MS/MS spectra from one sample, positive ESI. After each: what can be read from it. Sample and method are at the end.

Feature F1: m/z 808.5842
86.0959,3[C5H12N+]  119.0832,1  146.9818,5[C2H5NaO4P+]  184.0727,11  603.5360,1  625.5158,5  626.5153,1  749.5096,11[C41H75NaO8P+]  750.5060,1[C40H74NNaO8P+]  808.5829,100[C44H84NNaO8P+ (precursor)]
Which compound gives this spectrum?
Ion formula probably C44H84NNaO8P+. A better scan would help confirm this. Estimated probability 0.74. Elutes at 48.2 min.

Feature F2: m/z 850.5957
86.0965,4  184.0723,71[C5H15NO4P+]  791.5109,8  832.5844,100[C48H83NO8P+]  833.5874,16  850.5872,48[C48H85NO9P+ (precursor)]
What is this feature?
Likely the lipid PC 40:6;O (C48H84NO9P, [M+H]+). Estimated probability 0.87. Elutes at 46.3 min.

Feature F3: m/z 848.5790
86.0961,2[C5H12N+]  146.9785,1  184.0722,19  186.2194,1  665.5051,6  789.4996,15[C43H75NaO9P+]  790.5069,2  830.5677,24[C46H82NNaO8P+]  831.5689,4  848.5748,100[C46H84NNaO9P+ (precursor)]
Identity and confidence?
Likely the lipid PC 38:4;O (C46H84NO9P, [M+Na]+). Another ion of the same compound would help confirm this. Estimated probability 0.79. Elutes at 46.0 min.

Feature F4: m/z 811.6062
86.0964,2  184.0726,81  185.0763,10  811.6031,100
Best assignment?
Lipid PC 38:4 (C46H84NO8P, [M+H]+); chains and positions are not fixed. The selected precursor is its M+1 isotope peak. Estimated probability 0.91. Elutes at 48.0 min.

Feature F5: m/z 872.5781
81.0686,1  86.0959,6[C5H12N+]  101.0953,1  107.0091,1  193.1954,1[C14H25+]  197.1964,1  341.3005,1  433.7701,1  443.2524,1  617.2603,1  656.7740,1  689.5115,5  690.5093,1  788.4990,1  813.5047,17[C45H75NaO9P+]  814.4980,3[C44H74NNaO9P+]  814.5702,1  815.5289,1  838.0179,1  872.5746,100[C48H84NNaO9P+ (precursor)]
What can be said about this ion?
Likely the lipid PC 40:6;O (C48H84NO9P, [M+Na]+). Another ion of the same compound would help confirm this. Estimated probability 0.78. Elutes at 46.4 min.

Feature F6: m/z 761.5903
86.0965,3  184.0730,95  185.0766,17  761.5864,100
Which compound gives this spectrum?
Likely the lipid PC 34:1 (C42H82NO8P, [M+H]+). The selected precursor is its M+1 isotope peak. Estimated probability 0.76. Elutes at 48.0 min.

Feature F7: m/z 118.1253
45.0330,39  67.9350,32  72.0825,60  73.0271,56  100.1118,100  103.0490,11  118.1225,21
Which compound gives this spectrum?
Precursor loses C2H6O to 72.0825. Elutes at 48.2 min.

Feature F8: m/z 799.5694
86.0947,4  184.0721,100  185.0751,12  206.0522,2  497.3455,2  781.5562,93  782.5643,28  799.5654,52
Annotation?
Likely the lipid PC 36:4;O (C44H80NO9P, [M+H]+). The selected precursor is its M+1 isotope peak. Estimated probability 0.80. Elutes at 45.9 min.

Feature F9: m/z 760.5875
184.0728,100[C5H15NO4P+]  760.5858,83[C42H83NO8P+ (precursor)]
What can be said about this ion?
Ion C42H83NO8P+, likely [M+H]+ of C42H82NO8P; structure open. Estimated probability 0.82. Elutes at 47.9 min.

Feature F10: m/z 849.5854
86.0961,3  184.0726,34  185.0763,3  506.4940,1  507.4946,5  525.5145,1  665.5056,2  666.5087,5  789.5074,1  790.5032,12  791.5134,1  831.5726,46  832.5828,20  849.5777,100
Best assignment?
Precursor loses H2O to 831.5726. By mass alone: 86.0961 C5H12N+. Elutes at 45.8 min.

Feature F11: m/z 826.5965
184.0724,67[C5H15NO4P+]  185.0759,3  808.5821,100[C46H83NO8P+]  809.5856,16  826.5915,17[C46H85NO9P+ (precursor)]
What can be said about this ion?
Ion C46H85NO9P+, likely [M+H]+ of C46H84NO9P; structure open. Estimated probability 0.85. Elutes at 46.0 min.

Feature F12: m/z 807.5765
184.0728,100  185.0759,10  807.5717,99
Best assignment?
Tentatively the lipid PC 38:6 (C46H80NO8P, [M+H]+). The selected precursor is its M+1 isotope peak. Estimated probability 0.66. Elutes at 47.2 min.

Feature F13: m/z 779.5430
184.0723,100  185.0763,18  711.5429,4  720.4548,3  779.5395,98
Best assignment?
Likely the lipid PC 36:6 (C44H76NO8P, [M+H]+). The selected precursor is its M+1 isotope peak. Estimated probability 0.87. Elutes at 46.6 min.

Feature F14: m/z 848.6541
184.0725,87[C5H15NO4P+]  185.0767,2  848.6511,100[C50H91NO7P+ (precursor)]
Best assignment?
Ion C50H91NO7P+, likely [M+H]+ of C50H90NO7P; structure open. A better scan would help confirm this. Estimated probability 0.75. Elutes at 49.4 min.

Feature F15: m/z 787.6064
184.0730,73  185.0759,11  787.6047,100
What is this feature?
Ion formula probably C44H85NO8P+. The selected precursor is its M+1 isotope peak. Estimated probability 0.72. Elutes at 48.2 min.

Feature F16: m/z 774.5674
86.0961,2  184.0727,100[C5H15NO4P+]  774.5640,99[C42H81NO9P+ (precursor)]
What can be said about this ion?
Ion C42H81NO9P+, likely [M+H]+ of C42H80NO9P; structure open. Estimated probability 0.85. Elutes at 46.5 min.

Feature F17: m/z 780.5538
57.0710,2  86.0967,5[C5H12N+]  118.1238,1  146.9808,3[C2H5NaO4P+]  184.0721,1  500.2921,1  575.4952,2  597.4803,5  598.4878,2  721.4754,12[C39H71NaO8P+]  722.4799,1  722.8063,1  780.5516,100[C42H80NNaO8P+ (precursor)]
What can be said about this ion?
Tentatively the lipid PC 34:2 (C42H80NO8P, [M+Na]+). Another ion of the same compound would help confirm this. Estimated probability 0.66. Elutes at 47.3 min.

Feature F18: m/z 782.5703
71.0850,1[C5H11+]  86.0960,5[C5H12N+]  146.9809,5[C2H5NaO4P+]  184.0717,4[C9H12O4+•]  526.3220,1  577.5191,1[C37H69O4+]  599.5017,4  600.5057,1  723.4900,13[C39H73NaO8P+]  724.4933,1  782.5658,100[C42H82NNaO8P+ (precursor)]
Annotation?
Likely the lipid PC 34:1 (C42H82NO8P, [M+Na]+). Estimated probability 0.77. Elutes at 47.9 min.

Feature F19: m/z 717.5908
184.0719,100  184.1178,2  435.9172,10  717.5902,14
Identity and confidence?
The ion is C40H82N2O6P+. Elutes at 47.3 min.

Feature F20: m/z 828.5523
86.0968,5[C5H12N+]  91.0532,2[C7H7+]  146.9824,4[C2H5NaO4P+]  184.0707,1  330.1588,1  463.3233,2  645.4805,7  646.4893,1  769.4762,16[C43H71NaO8P+]  770.0397,1  770.4742,2[C42H70NNaO8P+]  770.9307,1  774.8065,1  822.4968,1  828.5514,100[C46H80NNaO8P+ (precursor)]
What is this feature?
Ion C46H80NNaO8P+, likely [M+Na]+ of C46H80NO8P; structure open. Estimated probability 0.85. Elutes at 47.2 min.

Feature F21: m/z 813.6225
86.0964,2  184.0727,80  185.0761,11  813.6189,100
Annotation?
Lipid PC 38:3 (C46H86NO8P, [M+H]+); chains and positions are not fixed. The selected precursor is its M+1 isotope peak. Estimated probability 0.92. Elutes at 48.5 min.

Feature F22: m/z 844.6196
55.0560,2  57.0324,1[C3H5O+]  69.0690,2[C5H9+]  85.1002,1[C6H13+]  86.0965,4[C5H12N+]  95.0850,1  146.9807,2[C2H5NaO4P+]  233.2245,1  361.9752,1  530.3047,1  576.5275,1  639.5632,3  640.5666,1  661.5546,3  774.5664,1  785.5434,18[C45H79NaO7P+]  786.5406,2[C44H78NNaO7P+]  813.4273,1  833.6497,2  834.6503,3  835.6609,1  844.6174,100[C48H88NNaO7P+ (precursor)]
What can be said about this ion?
Likely the lipid PC O-40:5 (C48H88NO7P, [M+Na]+). Estimated probability 0.88. Elutes at 49.1 min.

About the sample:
Organism: Homo sapiens
Acquired on: 6545 Q-TOF LC/MS
Dataset: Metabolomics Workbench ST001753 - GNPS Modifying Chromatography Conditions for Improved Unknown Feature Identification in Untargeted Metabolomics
Keywords: GNPS
